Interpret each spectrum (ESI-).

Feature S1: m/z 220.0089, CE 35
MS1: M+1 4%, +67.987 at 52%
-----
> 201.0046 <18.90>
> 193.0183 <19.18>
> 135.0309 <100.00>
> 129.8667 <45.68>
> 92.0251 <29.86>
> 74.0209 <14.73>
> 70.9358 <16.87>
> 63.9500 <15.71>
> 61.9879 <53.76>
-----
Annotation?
No confident formula. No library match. RT = 107 s

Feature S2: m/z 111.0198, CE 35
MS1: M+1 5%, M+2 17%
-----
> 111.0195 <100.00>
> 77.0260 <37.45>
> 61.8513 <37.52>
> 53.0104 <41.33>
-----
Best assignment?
Tentative composition C4H3N2O2-. May be an in-source fragment. Much of the strong signal is not assigned to this ion. RT = 102 s

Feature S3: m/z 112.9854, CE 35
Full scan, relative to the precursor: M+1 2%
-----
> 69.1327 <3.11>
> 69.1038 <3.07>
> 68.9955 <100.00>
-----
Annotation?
[M-H]- of C2HF3O2, probably Trifluoroacetic acid, O=C(O)C(F)(F)F. A better scan would help confirm this. RT = 104 s.
Chance of each structure for C2HF3O2 [M-H]-: 0.76 Trifluoroacetic acid, O=C(O)C(F)(F)F; 0.24 none of these
Peak formulas, by exact mass: m/z 68.9955 CF3- loss of CO2

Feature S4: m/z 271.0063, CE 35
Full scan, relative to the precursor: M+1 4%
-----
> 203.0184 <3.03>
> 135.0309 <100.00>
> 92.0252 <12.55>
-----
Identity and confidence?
Tentatively 6-(trifluoromethoxy)-7H-purine, FC(F)(F)Oc1ncnc2nc[nH]c12 (C6H3F3N4O, [M-H+HCOONa]-). This ion alone may not settle the call. RT = 105 s.
Peak formulas, by exact mass: m/z 135.0309 C5H3N4O-; m/z 92.0252 C4H2N3-

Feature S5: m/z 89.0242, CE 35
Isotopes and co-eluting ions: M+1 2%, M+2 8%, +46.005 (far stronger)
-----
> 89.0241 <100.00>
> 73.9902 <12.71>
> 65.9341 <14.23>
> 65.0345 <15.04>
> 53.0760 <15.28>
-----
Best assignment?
The ion is C3H5O3-. A better scan would help confirm this. RT = 106 s

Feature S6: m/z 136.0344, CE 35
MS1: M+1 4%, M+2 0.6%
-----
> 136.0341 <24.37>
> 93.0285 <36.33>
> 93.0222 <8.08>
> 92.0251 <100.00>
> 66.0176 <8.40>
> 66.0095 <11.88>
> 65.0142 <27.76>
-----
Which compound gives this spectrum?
C5H3N4O-; most likely C5H4N4O as [M-H]-. No structure assigned. What was isolated is the M+1 isotope of that ion. RT = 104 s

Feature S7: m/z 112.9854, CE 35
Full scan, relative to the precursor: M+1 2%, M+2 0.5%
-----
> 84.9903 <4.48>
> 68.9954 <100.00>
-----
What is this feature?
Tentatively Trifluoroacetic acid, O=C(O)C(F)(F)F (C2HF3O2, [M-H]-). RT = 108 s.
Chance of each structure for C2HF3O2 [M-H]-: 0.51 Trifluoroacetic acid, O=C(O)C(F)(F)F; 0.49 none of these
Peak formulas, by exact mass: m/z 84.9903 CF3O- loss of CO; m/z 68.9954 CF3- loss of CO2

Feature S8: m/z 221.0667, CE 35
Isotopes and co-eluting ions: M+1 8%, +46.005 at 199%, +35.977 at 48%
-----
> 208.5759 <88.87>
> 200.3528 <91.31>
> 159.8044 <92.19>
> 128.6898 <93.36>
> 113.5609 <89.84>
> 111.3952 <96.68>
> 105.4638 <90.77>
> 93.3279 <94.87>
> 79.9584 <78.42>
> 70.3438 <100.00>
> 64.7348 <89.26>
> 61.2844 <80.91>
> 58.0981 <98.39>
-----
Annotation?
The ion is C8H13O7-. This ion alone may not settle the call. Much of the strong signal is not assigned to this ion. RT = 104 s

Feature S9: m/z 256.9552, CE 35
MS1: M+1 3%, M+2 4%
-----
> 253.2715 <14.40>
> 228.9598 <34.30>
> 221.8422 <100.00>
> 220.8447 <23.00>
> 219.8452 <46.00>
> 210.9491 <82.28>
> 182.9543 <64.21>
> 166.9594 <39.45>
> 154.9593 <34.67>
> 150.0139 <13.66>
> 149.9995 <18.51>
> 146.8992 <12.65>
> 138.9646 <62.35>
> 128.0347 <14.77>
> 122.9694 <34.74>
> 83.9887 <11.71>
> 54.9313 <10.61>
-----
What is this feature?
Reads as inorganic or metal-containing ion. RT = 107 s

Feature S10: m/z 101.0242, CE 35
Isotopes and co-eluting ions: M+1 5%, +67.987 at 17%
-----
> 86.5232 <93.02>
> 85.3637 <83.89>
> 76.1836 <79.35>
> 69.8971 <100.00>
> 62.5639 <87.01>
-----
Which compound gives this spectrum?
The ion is C4H5O3-. A better scan would help confirm this. Much of the strong signal is not assigned to this ion. RT = 103 s

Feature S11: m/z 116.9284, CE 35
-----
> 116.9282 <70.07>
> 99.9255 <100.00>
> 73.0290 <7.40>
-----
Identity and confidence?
Reads as inorganic or metal-containing ion. A better scan would help confirm this. RT = 103 s

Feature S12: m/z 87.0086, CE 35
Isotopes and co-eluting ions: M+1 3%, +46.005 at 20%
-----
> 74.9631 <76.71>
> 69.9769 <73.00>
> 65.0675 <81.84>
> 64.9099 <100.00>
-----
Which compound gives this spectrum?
Reads as inorganic or metal-containing ion. RT = 103 s

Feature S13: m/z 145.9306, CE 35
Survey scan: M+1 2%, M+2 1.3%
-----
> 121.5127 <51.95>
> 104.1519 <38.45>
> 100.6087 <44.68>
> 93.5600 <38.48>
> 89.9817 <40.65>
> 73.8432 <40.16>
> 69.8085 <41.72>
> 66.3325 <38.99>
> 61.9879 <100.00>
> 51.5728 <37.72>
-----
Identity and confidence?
Reads as inorganic or metal-containing ion. A better scan would help confirm this. RT = 108 s

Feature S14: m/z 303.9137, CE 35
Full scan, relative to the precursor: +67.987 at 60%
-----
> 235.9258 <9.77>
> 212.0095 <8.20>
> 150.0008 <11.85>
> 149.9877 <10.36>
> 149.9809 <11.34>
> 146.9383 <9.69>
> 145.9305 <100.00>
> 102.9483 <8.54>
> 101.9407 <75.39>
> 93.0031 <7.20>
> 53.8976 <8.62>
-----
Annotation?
Reads as inorganic or metal-containing ion. RT = 102 s

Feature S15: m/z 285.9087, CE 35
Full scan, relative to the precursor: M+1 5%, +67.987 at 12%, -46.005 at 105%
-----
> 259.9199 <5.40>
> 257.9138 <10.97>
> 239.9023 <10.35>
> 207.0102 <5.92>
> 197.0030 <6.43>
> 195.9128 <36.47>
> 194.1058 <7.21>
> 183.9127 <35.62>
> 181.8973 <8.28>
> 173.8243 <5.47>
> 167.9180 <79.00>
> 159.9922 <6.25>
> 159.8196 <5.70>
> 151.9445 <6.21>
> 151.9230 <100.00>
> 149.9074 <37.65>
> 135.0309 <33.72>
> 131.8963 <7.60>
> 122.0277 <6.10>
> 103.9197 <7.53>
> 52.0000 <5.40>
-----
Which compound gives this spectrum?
Reads as inorganic or metal-containing ion. RT = 105 s

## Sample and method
Organism or sample type: Vibrio cholerae
MS platform: Thermo Fusion Orbitrap
Study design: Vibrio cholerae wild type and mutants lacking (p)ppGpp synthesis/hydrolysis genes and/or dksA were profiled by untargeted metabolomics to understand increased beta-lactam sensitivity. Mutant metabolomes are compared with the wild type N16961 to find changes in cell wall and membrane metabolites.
Material: bacterial cells
Strain: N16961 background
Method: rp neg
This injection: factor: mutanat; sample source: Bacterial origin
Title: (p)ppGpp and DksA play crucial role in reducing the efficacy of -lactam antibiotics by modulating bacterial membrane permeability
